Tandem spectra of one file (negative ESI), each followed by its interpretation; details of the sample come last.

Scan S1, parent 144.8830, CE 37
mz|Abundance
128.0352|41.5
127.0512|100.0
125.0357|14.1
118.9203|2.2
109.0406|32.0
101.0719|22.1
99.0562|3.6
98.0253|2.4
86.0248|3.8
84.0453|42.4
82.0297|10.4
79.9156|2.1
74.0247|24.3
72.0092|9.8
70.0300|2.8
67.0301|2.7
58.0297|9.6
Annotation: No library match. No formula scored well. The spectrum may be mixed. RT 8.9 min.

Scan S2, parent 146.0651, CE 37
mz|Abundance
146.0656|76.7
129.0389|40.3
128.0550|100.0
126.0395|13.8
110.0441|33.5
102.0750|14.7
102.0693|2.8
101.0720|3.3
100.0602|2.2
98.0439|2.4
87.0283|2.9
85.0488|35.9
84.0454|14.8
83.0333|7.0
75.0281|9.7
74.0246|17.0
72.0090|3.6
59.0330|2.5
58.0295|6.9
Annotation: Ion formula probably C5H9N2O3-. What was isolated is the M+1 isotope of that ion. RT 9.1 min.

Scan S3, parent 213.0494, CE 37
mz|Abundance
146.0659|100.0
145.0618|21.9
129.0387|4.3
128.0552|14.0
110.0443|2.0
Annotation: Ion formula probably C6H10N2NaO5-. This ion alone may not settle the call. Much of the strong signal is not assigned to this ion. RT 9.1 min.

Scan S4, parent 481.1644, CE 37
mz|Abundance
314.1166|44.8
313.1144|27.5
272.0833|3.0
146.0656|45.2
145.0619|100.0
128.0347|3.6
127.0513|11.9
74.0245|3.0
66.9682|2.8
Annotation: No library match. No formula scored well. RT 9.2 min.

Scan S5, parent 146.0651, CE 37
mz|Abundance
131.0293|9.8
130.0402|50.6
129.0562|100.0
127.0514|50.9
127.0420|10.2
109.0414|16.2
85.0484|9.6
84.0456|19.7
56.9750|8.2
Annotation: The ion is C5H9N2O3-. What was isolated is the M+1 isotope of that ion. RT 9.3 min.

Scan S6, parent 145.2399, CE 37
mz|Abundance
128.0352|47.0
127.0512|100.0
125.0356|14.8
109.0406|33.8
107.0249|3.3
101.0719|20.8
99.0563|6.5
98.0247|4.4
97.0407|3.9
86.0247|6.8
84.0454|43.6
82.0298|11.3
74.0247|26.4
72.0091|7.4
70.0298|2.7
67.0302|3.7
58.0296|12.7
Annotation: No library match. No formula scored well. The spectrum may be mixed. RT 9.3 min.

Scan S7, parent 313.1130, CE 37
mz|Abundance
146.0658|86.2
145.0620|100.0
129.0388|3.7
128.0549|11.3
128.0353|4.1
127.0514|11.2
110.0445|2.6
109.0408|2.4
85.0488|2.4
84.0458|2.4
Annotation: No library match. No formula scored well. RT 9.3 min.

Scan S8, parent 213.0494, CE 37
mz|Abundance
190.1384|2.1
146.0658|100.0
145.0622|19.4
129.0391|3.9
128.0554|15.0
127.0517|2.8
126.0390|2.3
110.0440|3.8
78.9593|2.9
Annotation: Ion formula probably C6H10N2NaO5-. This ion alone may not settle the call. Much of the strong signal is not assigned to this ion. RT 9.6 min.

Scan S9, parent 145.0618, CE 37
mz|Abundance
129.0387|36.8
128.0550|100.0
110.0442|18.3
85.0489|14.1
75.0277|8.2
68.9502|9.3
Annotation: The ion is C5H9N2O3-. Much of the strong signal is not assigned to this ion. RT 9.7 min.

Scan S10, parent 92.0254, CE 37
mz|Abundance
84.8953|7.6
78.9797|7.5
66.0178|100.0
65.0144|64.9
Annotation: Likely formula C4H3N3 ([M-H]-, ion C4H2N3-). Much of the strong signal is not assigned to this ion. RT 9.8 min.

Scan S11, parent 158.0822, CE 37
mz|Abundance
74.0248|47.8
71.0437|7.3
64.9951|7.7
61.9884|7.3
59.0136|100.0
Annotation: Likely formula C7H13NO3 ([M-H]-, ion C7H12NO3-). RT 9.8 min.
Fragment ions: 59.0136 C2H3O2- (C5H9NO lost) | 74.0248 C2H4NO2- (C5H8O lost)

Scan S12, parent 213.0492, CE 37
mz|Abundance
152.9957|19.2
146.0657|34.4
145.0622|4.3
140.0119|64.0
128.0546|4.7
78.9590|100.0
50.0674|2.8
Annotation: Ion formula probably C6H10N2NaO5-. This ion alone may not settle the call. Much of the strong signal is not assigned to this ion. RT 9.9 min.

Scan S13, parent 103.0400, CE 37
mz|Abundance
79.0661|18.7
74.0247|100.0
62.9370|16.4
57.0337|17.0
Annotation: The ion is C4H7O3-. Much of the strong signal is not assigned to this ion. RT 9.9 min.

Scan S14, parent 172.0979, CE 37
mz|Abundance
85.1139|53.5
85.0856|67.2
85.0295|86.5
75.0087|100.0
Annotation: Likely formula C8H15NO3 ([M-H]-, ion C8H14NO3-). RT 10.8 min.
Fragment ions: 75.0087 C2H3O3- (C6H11N lost) | 85.0295 C4H5O2- (C4H9NO lost)

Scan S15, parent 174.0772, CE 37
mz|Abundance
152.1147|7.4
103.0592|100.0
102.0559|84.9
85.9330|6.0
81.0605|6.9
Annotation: Likely formula C7H13NO4 ([M-H]-, ion C7H12NO4-). Much of the strong signal is not assigned to this ion. RT 11.2 min.

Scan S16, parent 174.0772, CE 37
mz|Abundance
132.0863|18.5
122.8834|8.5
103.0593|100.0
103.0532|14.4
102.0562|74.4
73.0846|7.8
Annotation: Likely formula C7H13NO4 ([M-H]-, ion C7H12NO4-). Much of the strong signal is not assigned to this ion. RT 12.0 min.

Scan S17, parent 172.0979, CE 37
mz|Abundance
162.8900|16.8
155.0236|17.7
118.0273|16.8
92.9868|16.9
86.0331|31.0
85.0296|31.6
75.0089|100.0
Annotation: Likely formula C8H15NO3 ([M-H]-, ion C8H14NO3-). This scan alone may not settle the call. RT 12.1 min.
Candidates for C8H15NO3 [M-H]-, with the chance of each: CC(C)(C(=O)O)N1CCOCC1 (47%) | something else (53%)
Fragment ions: 75.0089 C2H3O3- (C6H11N lost) | 85.0296 C4H5O2- (C4H9NO lost)

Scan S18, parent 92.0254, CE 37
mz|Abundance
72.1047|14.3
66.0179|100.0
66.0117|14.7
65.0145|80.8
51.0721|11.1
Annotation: Likely formula C4H3N3 ([M-H]-, ion C4H2N3-). Much of the strong signal is not assigned to this ion. RT 13.1 min.

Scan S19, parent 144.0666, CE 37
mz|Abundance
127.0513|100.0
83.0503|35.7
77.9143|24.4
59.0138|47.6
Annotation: Likely formula C6H11NO3 ([M-H]-, ion C6H10NO3-). Much of the strong signal is not assigned to this ion. RT 13.1 min.

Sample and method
Source: Mus musculus
Mass spectrometer: Thermo Q Exactive Plus Orbitrap
Study design: Primary hepatocytes from GLS2 knockout and wild-type mice were compared after a glutamine-free period and 60 min of glutamine resupply. The aim was to find metabolite features altered by GLS2 loss and to test a retention time prediction model for identifying them.
This injection: treatment: 5 mM glutamine resupply after glutamine-free medium; time: 60 min after glutamine; genotype: GLS2 knockout; material: primary hepatocytes; chromatography: Other; HILICpak VT50 2D column (150 mm x 2.0 mm, 5 µm particle size, Shodex, Japan)
Study: GLS2KO vs WT mouse hepatocytes
